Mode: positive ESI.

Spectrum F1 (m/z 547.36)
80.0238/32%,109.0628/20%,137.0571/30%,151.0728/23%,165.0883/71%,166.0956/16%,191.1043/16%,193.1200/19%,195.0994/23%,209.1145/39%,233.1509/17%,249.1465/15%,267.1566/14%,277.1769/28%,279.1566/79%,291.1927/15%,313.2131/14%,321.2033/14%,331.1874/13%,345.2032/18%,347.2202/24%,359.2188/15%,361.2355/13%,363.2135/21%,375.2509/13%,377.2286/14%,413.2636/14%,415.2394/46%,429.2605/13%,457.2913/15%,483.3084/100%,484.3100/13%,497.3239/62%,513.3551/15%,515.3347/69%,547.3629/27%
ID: Low-mass fragments fit 80.0238 C3H2N3+. No formula scored well. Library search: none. Eluted at 361 s.

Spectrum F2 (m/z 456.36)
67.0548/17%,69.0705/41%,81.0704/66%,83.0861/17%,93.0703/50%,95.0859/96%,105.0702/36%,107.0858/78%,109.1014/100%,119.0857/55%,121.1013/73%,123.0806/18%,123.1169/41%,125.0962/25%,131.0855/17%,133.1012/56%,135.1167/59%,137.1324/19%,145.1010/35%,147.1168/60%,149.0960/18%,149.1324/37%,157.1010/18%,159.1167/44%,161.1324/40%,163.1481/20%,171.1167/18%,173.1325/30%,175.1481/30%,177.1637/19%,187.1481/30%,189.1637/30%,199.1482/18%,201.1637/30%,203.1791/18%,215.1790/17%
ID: Low-mass fragments fit 173.1325 C13H17+, 171.1167 C13H15+, 163.1481 C12H19+, 161.1324 C12H17+, 159.1167 C12H15+, 157.1010 C12H13+, 149.1324 C11H17+, 145.1010 C11H13+, 137.1324 C10H17+, 131.0855 C10H11+, 125.0962 C8H13O+, 123.1169 C9H15+, 123.0806 C8H11O+, 119.0857 C9H11+, 109.1014 C8H13+, 107.0858 C8H11+, 105.0702 C8H9+, 95.0859 C7H11+, 93.0703 C7H9+, 83.0861 C6H11+, 81.0704 C6H9+, 69.0705 C5H9+, 67.0548 C5H7+. No formula scored well. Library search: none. Eluted at 361 s.

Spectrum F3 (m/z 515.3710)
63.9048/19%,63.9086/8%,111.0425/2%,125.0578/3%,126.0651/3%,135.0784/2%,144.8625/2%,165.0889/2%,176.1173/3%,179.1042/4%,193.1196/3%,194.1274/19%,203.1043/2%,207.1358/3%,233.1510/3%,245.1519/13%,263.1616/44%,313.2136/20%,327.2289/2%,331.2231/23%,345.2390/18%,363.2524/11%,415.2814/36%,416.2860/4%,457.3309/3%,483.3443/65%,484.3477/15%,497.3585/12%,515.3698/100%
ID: No formula scored well. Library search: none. Eluted at 362 s.

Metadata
Sample origin: Euphorbiaceae
MS platform: Q-Exactive Plus
Preparation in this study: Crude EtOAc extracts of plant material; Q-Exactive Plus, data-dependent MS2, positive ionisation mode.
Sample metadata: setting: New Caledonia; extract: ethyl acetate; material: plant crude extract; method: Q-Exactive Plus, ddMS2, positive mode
Data set: New Caledonian Euphorbiaceae part1
